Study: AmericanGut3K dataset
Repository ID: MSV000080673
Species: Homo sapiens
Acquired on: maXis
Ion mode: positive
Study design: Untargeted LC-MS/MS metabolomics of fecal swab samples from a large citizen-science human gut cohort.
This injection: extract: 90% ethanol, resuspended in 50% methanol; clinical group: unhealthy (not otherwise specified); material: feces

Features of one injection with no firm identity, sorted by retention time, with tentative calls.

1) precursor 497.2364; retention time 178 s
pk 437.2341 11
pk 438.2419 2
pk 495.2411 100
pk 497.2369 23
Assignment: Tentative composition C20H42KO11+. Another ion of the same compound would help confirm this. Some main peaks are unassigned, so the spectrum may be mixed.

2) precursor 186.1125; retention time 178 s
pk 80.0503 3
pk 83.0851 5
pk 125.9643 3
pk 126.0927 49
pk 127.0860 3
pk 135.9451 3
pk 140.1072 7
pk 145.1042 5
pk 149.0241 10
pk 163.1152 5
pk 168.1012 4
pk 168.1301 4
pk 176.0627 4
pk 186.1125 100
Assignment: C9H16NO3+; most likely C9H15NO3 as [M+H]+. No structure assigned.

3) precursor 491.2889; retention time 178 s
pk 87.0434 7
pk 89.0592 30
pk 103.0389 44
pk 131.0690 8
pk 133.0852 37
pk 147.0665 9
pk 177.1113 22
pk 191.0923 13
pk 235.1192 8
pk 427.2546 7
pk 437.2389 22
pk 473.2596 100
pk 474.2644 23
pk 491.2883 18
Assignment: Tentative composition C28H44O5P+. The call may need more than this one scan.

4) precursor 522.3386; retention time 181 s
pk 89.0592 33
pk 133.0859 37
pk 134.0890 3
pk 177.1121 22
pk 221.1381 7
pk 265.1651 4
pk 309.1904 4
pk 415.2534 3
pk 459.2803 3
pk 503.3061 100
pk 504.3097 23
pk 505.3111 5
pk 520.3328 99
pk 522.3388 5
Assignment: Tentatively undecaethylene glycol, OCCOCCOCCOCCOCCOCCOCCOCCOCCOCCOCCO (C22H46O12, [M+NH4]+). The selected precursor is its M+2 isotope peak. (p = 0.60)

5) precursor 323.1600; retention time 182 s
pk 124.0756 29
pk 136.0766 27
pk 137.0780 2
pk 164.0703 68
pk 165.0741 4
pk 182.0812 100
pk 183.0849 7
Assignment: Tentative composition C16H23N2O5+. (p = 0.51).
Peak assignments: 182.0812 C9H12NO3+ (C7H11NO2 lost); 164.0703 C9H10NO2+ (C7H13NO3 lost); 124.0756 C7H10NO+ (C9H13NO4 lost)

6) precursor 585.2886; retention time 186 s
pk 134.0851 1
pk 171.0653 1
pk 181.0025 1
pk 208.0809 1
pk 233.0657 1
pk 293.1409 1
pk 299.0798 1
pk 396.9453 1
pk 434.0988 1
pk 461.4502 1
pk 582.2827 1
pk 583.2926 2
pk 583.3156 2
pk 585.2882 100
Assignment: Tentative composition C24H50KO13+. A better scan would help confirm this.

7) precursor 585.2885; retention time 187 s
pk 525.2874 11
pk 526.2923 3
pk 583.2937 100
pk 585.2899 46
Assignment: Tentative composition C24H50KO13+. Another ion of the same compound would help confirm this. Some main peaks are unassigned, so the spectrum may be mixed.

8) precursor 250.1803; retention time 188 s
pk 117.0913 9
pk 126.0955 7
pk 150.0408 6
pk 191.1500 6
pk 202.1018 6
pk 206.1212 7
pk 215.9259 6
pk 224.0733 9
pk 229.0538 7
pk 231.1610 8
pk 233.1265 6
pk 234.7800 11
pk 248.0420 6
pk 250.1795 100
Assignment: Tentative composition C15H24NO2+.

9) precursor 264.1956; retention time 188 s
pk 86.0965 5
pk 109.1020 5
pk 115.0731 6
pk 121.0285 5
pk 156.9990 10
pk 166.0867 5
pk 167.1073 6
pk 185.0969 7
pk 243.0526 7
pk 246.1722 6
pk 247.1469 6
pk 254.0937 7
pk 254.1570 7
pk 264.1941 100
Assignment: Tentative composition C16H26NO2+. A better scan would help confirm this.

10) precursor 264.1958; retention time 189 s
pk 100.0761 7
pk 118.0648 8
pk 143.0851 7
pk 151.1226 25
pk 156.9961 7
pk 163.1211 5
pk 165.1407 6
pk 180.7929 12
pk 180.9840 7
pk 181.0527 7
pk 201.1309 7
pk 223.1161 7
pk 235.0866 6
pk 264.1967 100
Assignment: Tentative composition C16H26NO2+. A better scan would help confirm this.

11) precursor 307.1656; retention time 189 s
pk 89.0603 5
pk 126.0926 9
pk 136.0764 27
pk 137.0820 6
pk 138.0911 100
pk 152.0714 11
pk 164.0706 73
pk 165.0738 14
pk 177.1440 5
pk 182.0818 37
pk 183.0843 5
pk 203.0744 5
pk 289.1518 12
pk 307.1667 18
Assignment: C16H23N2O4+; most likely C16H22N2O4 as [M+H]+. No structure assigned. A better scan would help confirm this. (p = 0.78).
Peak assignments: 307.1667 C16H23N2O4+ (precursor); 182.0818 C9H12NO3+ (C7H11NO lost); 164.0706 C9H10NO2+ (C7H13NO2 lost); 138.0911 C8H12NO+ (C8H11NO3 lost); 136.0764 C8H10NO+ (C8H13NO3 lost)

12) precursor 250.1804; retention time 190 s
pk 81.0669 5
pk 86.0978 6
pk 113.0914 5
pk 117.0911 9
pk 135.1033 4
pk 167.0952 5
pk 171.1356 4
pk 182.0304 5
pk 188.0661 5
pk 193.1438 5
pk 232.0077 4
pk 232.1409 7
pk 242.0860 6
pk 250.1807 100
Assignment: Tentative composition C15H24NO2+.

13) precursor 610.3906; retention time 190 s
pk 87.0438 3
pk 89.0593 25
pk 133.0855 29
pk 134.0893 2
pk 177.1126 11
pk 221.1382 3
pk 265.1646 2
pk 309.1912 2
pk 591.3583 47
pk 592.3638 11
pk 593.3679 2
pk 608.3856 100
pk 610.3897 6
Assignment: [M+NH4]+ of C26H54O14; a weak lead is HO-PEG13-OH, OCCOCCOCCOCCOCCOCCOCCOCCOCCOCCOCCOCCOCCO or something close to it. The selected precursor is its M+2 isotope peak. (p = 0.50)

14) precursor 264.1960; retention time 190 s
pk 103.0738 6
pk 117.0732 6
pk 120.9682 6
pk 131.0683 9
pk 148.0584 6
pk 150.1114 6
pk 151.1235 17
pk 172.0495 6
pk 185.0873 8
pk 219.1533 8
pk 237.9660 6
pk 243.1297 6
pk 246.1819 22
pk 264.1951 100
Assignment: Tentative composition C16H26NO2+. A better scan would help confirm this.

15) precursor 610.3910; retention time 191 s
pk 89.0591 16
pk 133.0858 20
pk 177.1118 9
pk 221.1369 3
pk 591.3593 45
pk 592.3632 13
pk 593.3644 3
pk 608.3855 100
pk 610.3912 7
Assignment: Likely HO-PEG13-OH, OCCOCCOCCOCCOCCOCCOCCOCCOCCOCCOCCOCCOCCO (C26H54O14, [M+NH4]+). The selected precursor is its M+2 isotope peak. (p = 0.75)
